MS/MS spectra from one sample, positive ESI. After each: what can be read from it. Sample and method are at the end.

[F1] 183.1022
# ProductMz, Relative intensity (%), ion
113.964, 100, 
93.070, 45, C7H9+
137.096, 39, C9H13O+
72.938, 37, 
141.959, 36, 
107.086, 34, C8H11+
109.101, 31, C8H13+
165.091, 31, C10H13O2+
79.055, 28, C6H7+
56.943, 25, 
183.101, 21, C10H15O3+ (precursor)
119.086, 20, C9H11+
136.076, 18, 
95.086, 17, C7H11+
91.055, 17, C7H7+
67.055, 16, C5H7+
107.049, 15, C7H7O+
81.070, 14, C6H9+
95.050, 13, C6H7O+
159.969, 12, 
121.101, 12, C9H13+
125.060, 12, C7H9O2+
97.969, 12, 
123.081, 12, C8H11O+
123.044, 11, C7H7O2+
109.065, 11, C7H9O+
56.966, 11, 
90.948, 9, 
105.070, 9, C8H9+
86.097, 9, 
84.960, 8, 
131.974, 8, 
83.050, 8, C5H7O+
81.034, 8, C5H5O+
97.065, 7, C6H9O+
121.065, 7, C8H9O+
Interpretation: Tentative composition C10H15O3+. This scan alone may not settle the call. Retention time: 2.2 min.

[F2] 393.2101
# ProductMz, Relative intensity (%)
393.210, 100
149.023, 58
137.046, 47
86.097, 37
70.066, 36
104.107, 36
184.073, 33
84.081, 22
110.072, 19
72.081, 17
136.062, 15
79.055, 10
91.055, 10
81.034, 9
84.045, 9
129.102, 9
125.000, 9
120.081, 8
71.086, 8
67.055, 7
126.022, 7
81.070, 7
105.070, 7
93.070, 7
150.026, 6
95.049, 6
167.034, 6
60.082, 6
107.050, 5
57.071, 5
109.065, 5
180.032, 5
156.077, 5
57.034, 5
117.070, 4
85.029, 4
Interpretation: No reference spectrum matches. No confident formula. By mass alone: 156.077 C6H10N3O2+, 136.062 C5H6N5+, 120.081 C8H10N+, 117.070 C9H9+, 110.072 C5H8N3+, 107.050 C7H7O+, 105.070 C8H9+, 104.107 C5H14NO+, 95.049 C6H7O+, 93.070 C7H9+, 91.055 C7H7+, 86.097 C5H12N+, 85.029 C4H5O2+, 84.081 C5H10N+, 84.045 C4H6NO+, 81.070 C6H9+, 81.034 C5H5O+, 79.055 C6H7+, 72.081 C4H10N+, 71.086 C5H11+, 70.066 C4H8N+, 67.055 C5H7+, 60.082 C3H10N+, 57.071 C4H9+, 57.034 C3H5O+. Commonly read as 136.062 (protonated adenine), 110.072 (histidine immonium), 104.107 (choline), though other structures fit. Retention time: 2.2 min.

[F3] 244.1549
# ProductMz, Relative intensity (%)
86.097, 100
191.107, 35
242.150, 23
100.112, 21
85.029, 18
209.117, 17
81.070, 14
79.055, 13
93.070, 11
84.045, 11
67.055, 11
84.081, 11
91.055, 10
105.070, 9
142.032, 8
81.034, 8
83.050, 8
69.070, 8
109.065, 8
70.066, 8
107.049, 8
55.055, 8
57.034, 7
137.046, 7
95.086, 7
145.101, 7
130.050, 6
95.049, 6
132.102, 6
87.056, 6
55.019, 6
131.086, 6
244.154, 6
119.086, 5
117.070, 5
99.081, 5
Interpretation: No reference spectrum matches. Tentative formulas, best first: C12H22NO4+ (90% of fragment height). By mass alone: 130.050 C5H8NO3+, 109.065 C7H9O+, 100.112 C6H14N+, 95.086 C7H11+, 95.049 C6H7O+, 93.070 C7H9+, 86.097 C5H12N+, 85.029 C4H5O2+, 84.081 C5H10N+, 84.045 C4H6NO+, 83.050 C5H7O+, 81.070 C6H9+, 81.034 C5H5O+, 79.055 C6H7+, 70.066 C4H8N+, 69.070 C5H9+, 67.055 C5H7+, 57.034 C3H5O+, 55.055 C4H7+, 55.019 C3H3O+. Commonly read as 86.097 (leucine or isoleucine immonium), though other structures fit. Retention time: 2.2 min.

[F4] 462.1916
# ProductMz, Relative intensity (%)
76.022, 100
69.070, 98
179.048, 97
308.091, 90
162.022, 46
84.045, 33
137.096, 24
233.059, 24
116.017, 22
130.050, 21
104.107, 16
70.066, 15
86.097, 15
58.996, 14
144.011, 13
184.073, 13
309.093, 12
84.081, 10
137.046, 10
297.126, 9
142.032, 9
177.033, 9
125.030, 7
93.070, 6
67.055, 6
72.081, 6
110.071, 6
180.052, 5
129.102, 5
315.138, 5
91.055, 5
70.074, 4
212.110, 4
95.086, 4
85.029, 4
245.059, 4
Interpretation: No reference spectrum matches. Tentative formulas, best first: C19H32N3O8S+ (94% of fragment height). By mass alone: 130.050 C5H8NO3+, 110.071 C5H8N3+, 104.107 C5H14NO+, 93.070 C7H9+, 86.097 C5H12N+, 84.081 C5H10N+, 84.045 C4H6NO+, 72.081 C4H10N+, 70.066 C4H8N+, 69.070 C5H9+, 67.055 C5H7+. Commonly read as 104.107 (choline), 84.045 (glutamate or glutamine fragment), though other structures fit. Retention time: 2.2 min.

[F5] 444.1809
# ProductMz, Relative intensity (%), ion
76.022, 100, C2H6NS+
69.071, 90, C5H9+
179.048, 83, C5H11N2O3S+
308.091, 48, C10H18N3O6S+
162.022, 42, C5H8NO3S+
84.045, 32, C4H6NO+
233.059, 22, 
116.017, 22, C4H6NOS+
137.096, 21, C9H13O+
130.050, 20, C5H8NO3+
70.066, 17, C4H8N+
86.097, 15, C5H12N+
58.996, 15, C2H3S+
144.011, 13, C5H6NO2S+
142.032, 11, C6H8NOS+
104.107, 10, C5H14NO+
72.081, 9, C4H10N+
137.046, 8, C4H9O5+
84.081, 8, C5H10N+
67.055, 6, C5H7+
309.094, 6, 
110.072, 5, C5H8N3+
184.073, 5, 
70.074, 4, 
129.103, 4, 
170.027, 4, 
245.058, 4, 
74.061, 3, 
93.070, 3, 
215.049, 3, 
91.055, 3, 
180.052, 3, 
81.034, 3, 
95.050, 3, 
86.990, 3, 
56.050, 3, 
Interpretation: C19H30N3O7S+; most likely C19H29N3O7S as [M+H]+. No structure assigned. Retention time: 2.2 min.
Ranked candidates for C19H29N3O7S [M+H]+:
  CCCCC=CC=CC(=O)NC(CCC(=O)NC(CS)C(=O)NCC(=O)O)C(=O)O (in silico), p=0.20
  something else, p=0.80

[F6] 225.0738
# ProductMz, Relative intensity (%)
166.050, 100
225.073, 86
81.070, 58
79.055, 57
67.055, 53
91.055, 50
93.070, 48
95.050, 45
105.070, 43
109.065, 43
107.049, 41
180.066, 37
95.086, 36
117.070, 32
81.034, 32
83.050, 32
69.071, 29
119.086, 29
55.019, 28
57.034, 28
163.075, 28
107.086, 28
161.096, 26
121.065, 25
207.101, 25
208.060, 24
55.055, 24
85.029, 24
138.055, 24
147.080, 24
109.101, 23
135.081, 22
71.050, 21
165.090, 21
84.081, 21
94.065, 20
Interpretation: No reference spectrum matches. No confident formula. By mass alone: 109.065 C7H9O+, 95.086 C7H11+, 95.050 C6H7O+, 94.065 C6H8N+, 93.070 C7H9+, 85.029 C4H5O2+, 83.050 C5H7O+, 81.070 C6H9+, 81.034 C5H5O+, 79.055 C6H7+, 71.050 C4H7O+, 69.071 C5H9+, 67.055 C5H7+, 57.034 C3H5O+, 55.055 C4H7+, 55.019 C3H3O+. Retention time: 2.2 min.

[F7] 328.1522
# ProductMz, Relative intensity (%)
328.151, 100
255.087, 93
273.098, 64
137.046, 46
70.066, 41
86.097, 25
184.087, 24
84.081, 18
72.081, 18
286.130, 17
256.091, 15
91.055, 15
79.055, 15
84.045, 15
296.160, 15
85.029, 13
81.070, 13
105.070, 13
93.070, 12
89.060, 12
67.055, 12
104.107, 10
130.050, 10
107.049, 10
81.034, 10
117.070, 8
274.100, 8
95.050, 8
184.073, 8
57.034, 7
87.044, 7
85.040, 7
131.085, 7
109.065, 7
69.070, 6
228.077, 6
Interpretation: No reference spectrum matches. No confident formula. By mass alone: 131.085 C10H11+, 130.050 C5H8NO3+, 117.070 C9H9+, 107.049 C7H7O+, 105.070 C8H9+, 104.107 C5H14NO+, 95.050 C6H7O+, 93.070 C7H9+, 91.055 C7H7+, 89.060 C4H9O2+, 87.044 C4H7O2+, 86.097 C5H12N+, 85.040 C3H5N2O+, 85.029 C4H5O2+, 84.081 C5H10N+, 84.045 C4H6NO+, 81.070 C6H9+, 81.034 C5H5O+, 79.055 C6H7+, 72.081 C4H10N+, 70.066 C4H8N+, 69.070 C5H9+, 67.055 C5H7+, 57.034 C3H5O+. Commonly read as 91.055 (benzyl or tropylium), 84.081 (lysine or pipecolate immonium), 84.045 (glutamate or glutamine fragment), though other structures fit. Retention time: 2.2 min.

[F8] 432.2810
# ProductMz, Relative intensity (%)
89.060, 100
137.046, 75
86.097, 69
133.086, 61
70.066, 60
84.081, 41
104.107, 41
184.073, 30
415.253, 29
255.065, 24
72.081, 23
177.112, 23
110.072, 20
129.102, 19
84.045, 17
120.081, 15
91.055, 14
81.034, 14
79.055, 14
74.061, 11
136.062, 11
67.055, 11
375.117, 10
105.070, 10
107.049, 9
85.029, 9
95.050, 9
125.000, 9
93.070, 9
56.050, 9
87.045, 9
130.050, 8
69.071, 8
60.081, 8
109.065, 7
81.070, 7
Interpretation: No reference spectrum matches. No confident formula. By mass alone: 130.050 C5H8NO3+, 120.081 C8H10N+, 110.072 C5H8N3+, 107.049 C7H7O+, 105.070 C8H9+, 104.107 C5H14NO+, 95.050 C6H7O+, 93.070 C7H9+, 91.055 C7H7+, 89.060 C4H9O2+, 87.045 C4H7O2+, 86.097 C5H12N+, 85.029 C4H5O2+, 84.081 C5H10N+, 84.045 C4H6NO+, 81.070 C6H9+, 81.034 C5H5O+, 79.055 C6H7+, 74.061 C3H8NO+, 72.081 C4H10N+, 70.066 C4H8N+, 69.071 C5H9+, 67.055 C5H7+, 60.081 C3H10N+, 56.050 C3H6N+. Commonly read as 120.081 (phenylalanine immonium), 110.072 (histidine immonium), 104.107 (choline), though other structures fit. Retention time: 2.2 min.

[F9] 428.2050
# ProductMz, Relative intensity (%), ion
184.073, 100, C5H15NO4P+
104.107, 82, C5H14NO+
86.097, 50, C5H12N+
70.066, 35, C4H8N+
428.204, 33, C17H35NO9P+ (precursor)
74.061, 30, C3H8NO+
125.000, 24, C2H6O4P+
100.112, 21, C6H14N+
383.229, 19, 
60.082, 13, C3H10N+
84.081, 10, C5H10N+
282.145, 9, 
256.128, 8, 
137.046, 8, C4H9O5+
72.081, 7, C4H10N+
84.045, 6, C4H6NO+
185.077, 6, 
181.097, 5, 
409.244, 5, 
410.194, 5, C17H33NO8P+
110.072, 5, 
79.055, 5, C6H7+
171.113, 5, 
98.060, 5, C5H8NO+
199.108, 5, 
105.110, 4, 
120.081, 4, C8H10N+
384.230, 4, 
98.985, 4, 
71.074, 4, 
55.055, 4, 
91.054, 4, 
56.050, 3, 
97.102, 3, 
93.071, 3, 
129.102, 3, 
Interpretation: Probably LPC 9:1;O2, C17H34NO9P, as [M+H]+. Retention time: 2.2 min.

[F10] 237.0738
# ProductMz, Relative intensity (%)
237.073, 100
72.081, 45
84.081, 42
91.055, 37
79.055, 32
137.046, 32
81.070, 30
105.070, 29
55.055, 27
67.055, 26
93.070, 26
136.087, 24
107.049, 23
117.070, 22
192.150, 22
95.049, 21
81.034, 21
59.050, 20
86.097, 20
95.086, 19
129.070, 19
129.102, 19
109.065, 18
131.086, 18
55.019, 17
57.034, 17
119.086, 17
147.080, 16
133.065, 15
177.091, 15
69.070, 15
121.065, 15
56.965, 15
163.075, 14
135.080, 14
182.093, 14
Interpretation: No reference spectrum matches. No confident formula. Losses from the precursor: C2H2O3 to 163.075. By mass alone: 129.070 C10H9+, 107.049 C7H7O+, 105.070 C8H9+, 95.086 C7H11+, 95.049 C6H7O+, 93.070 C7H9+, 91.055 C7H7+, 86.097 C5H12N+, 84.081 C5H10N+, 81.070 C6H9+, 81.034 C5H5O+, 79.055 C6H7+, 72.081 C4H10N+, 69.070 C5H9+, 67.055 C5H7+, 59.050 C3H7O+, 57.034 C3H5O+, 55.055 C4H7+, 55.019 C3H3O+. Commonly read as 91.055 (benzyl or tropylium), 86.097 (leucine or isoleucine immonium), 84.081 (lysine or pipecolate immonium), though other structures fit. Retention time: 2.2 min.

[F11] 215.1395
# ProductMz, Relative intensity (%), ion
154.123, 100, C9H16NO+
215.140, 91, C10H19N2O3+ (precursor)
137.060, 83, C8H9O2+
81.070, 68, C6H9+
151.075, 65, C9H11O2+
168.138, 62, 
69.070, 61, C5H9+
109.065, 61, C7H9O+
67.055, 59, C5H7+
95.086, 50, C7H11+
93.070, 50, C7H9+
91.055, 48, C7H7+
105.070, 48, C8H9+
172.133, 43, C9H18NO2+
85.029, 42, C4H5O2+
56.050, 41, C3H6N+
137.096, 41, C9H13O+
109.101, 39, C8H13+
79.055, 38, C6H7+
197.129, 38, C10H17N2O2+
102.055, 33, C4H8NO2+
179.118, 31, C10H15N2O+
61.040, 28, 
133.065, 28, C9H9O+
95.049, 28, C6H7O+
84.045, 27, C4H6NO+
55.055, 26, C4H7+
72.081, 22, C4H10N+
55.019, 21, C3H3O+
70.066, 21, C4H8N+
107.086, 20, C8H11+
119.086, 20, C9H11+
57.034, 20, C3H5O+
155.106, 20, 
111.056, 19, C5H7N2O+
81.034, 19, C5H5O+
Interpretation: C10H19N2O3+; most likely C10H18N2O3 as [M+H]+. No structure assigned. Retention time: 2.2 min.

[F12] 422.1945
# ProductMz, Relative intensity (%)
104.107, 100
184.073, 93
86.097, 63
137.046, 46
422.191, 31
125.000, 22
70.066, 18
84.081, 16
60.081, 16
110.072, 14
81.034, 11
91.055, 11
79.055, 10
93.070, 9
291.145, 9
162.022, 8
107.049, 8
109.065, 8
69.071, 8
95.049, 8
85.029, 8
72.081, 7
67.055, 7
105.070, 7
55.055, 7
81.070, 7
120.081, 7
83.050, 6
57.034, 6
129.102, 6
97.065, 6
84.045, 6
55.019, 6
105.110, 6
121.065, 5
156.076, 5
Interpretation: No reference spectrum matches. No confident formula. By mass alone: 121.065 C8H9O+, 120.081 C8H10N+, 110.072 C5H8N3+, 105.070 C8H9+, 104.107 C5H14NO+, 97.065 C6H9O+, 95.049 C6H7O+, 93.070 C7H9+, 91.055 C7H7+, 86.097 C5H12N+, 85.029 C4H5O2+, 84.081 C5H10N+, 84.045 C4H6NO+, 83.050 C5H7O+, 81.070 C6H9+, 81.034 C5H5O+, 79.055 C6H7+, 72.081 C4H10N+, 70.066 C4H8N+, 69.071 C5H9+, 67.055 C5H7+, 60.081 C3H10N+, 57.034 C3H5O+, 55.055 C4H7+, 55.019 C3H3O+. Commonly read as 104.107 (choline), 84.081 (lysine or pipecolate immonium), 70.066 (proline immonium), though other structures fit. Retention time: 2.2 min.

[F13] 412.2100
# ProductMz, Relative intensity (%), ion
184.073, 100, C5H15NO4P+
104.107, 85, C5H14NO+
86.097, 52, C5H12N+
412.208, 35, C17H35NO8P+ (precursor)
125.000, 24, C2H6O4P+
60.081, 14, C3H10N+
70.066, 12, C4H8N+
74.061, 8, C3H8NO+
67.055, 8, C5H7+
369.213, 6, 
137.046, 6, C4H9O5+
84.081, 6, C5H10N+
109.101, 6, C8H13+
394.198, 5, 
110.072, 5, 
185.077, 4, 
105.111, 4, 
71.073, 4, 
84.045, 3, 
98.985, 3, 
87.100, 3, 
229.143, 3, 
136.062, 3, 
56.050, 3, 
79.055, 3, 
91.055, 3, 
129.102, 2, 
81.034, 2, 
72.081, 2, 
120.081, 2, 
81.070, 2, 
282.145, 2, 
256.128, 2, 
57.034, 2, 
98.060, 2, 
126.022, 2, 
Interpretation: Tentatively the lipid LPC 9:1;O (C17H34NO8P, [M+H]+). Retention time: 2.2 min.

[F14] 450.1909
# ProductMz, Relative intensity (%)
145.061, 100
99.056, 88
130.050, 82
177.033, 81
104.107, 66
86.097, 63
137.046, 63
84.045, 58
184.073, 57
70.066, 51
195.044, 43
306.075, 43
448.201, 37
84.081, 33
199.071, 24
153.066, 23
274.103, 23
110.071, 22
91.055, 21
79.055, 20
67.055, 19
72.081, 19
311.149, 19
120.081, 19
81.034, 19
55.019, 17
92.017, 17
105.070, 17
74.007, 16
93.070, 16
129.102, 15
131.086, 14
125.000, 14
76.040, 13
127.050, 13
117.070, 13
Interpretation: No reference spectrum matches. No confident formula. By mass alone: 145.061 C5H9N2O3+, 131.086 C10H11+, 130.050 C5H8NO3+, 127.050 C5H7N2O2+, 120.081 C8H10N+, 117.070 C9H9+, 110.071 C5H8N3+, 105.070 C8H9+, 104.107 C5H14NO+, 99.056 C4H7N2O+, 93.070 C7H9+, 91.055 C7H7+, 86.097 C5H12N+, 84.081 C5H10N+, 84.045 C4H6NO+, 81.034 C5H5O+, 79.055 C6H7+, 76.040 C2H6NO2+, 72.081 C4H10N+, 70.066 C4H8N+, 67.055 C5H7+, 55.019 C3H3O+. Commonly read as 120.081 (phenylalanine immonium), 110.071 (histidine immonium), 104.107 (choline), though other structures fit. Retention time: 2.2 min.

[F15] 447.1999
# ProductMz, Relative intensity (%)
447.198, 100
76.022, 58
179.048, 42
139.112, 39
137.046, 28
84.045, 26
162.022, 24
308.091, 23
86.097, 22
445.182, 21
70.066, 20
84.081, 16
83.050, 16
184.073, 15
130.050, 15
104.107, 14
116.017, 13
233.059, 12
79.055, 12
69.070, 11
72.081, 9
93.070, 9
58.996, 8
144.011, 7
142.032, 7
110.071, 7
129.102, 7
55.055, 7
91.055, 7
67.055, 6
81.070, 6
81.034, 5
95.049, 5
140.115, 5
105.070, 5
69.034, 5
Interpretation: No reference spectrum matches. No confident formula. By mass alone: 130.050 C5H8NO3+, 110.071 C5H8N3+, 105.070 C8H9+, 104.107 C5H14NO+, 95.049 C6H7O+, 93.070 C7H9+, 91.055 C7H7+, 86.097 C5H12N+, 84.081 C5H10N+, 84.045 C4H6NO+, 83.050 C5H7O+, 81.070 C6H9+, 81.034 C5H5O+, 79.055 C6H7+, 72.081 C4H10N+, 70.066 C4H8N+, 69.070 C5H9+, 69.034 C4H5O+, 67.055 C5H7+, 55.055 C4H7+. Commonly read as 104.107 (choline), 84.081 (lysine or pipecolate immonium), 84.045 (glutamate or glutamine fragment), though other structures fit. Retention time: 2.2 min.

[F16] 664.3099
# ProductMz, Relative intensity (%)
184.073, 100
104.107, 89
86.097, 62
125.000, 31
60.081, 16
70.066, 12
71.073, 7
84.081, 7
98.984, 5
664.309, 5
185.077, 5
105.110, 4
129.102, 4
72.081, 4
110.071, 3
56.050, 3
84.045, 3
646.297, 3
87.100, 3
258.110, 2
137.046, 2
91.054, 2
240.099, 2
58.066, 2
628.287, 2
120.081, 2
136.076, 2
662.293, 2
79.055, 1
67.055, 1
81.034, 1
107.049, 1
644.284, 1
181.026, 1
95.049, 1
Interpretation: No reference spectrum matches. No confident formula. By mass alone: 104.107 C5H14NO+, 86.097 C5H12N+, 84.081 C5H10N+, 70.066 C4H8N+, 60.081 C3H10N+. Commonly read as 104.107 (choline), though other structures fit. Retention time: 2.2 min.

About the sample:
Source: Mus musculus
MS platform: Q Exactive
Study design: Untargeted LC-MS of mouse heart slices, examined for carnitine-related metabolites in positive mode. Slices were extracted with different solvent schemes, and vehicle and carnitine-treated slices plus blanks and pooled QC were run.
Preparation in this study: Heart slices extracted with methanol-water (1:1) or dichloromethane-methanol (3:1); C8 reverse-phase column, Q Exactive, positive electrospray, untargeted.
Sample: method: C8 column, positive mode, Q Exactive; extract: methanol-water (1:1); material: heart slices; latitude and longitude as deposited: 35.19 N, 97.44 W
Title: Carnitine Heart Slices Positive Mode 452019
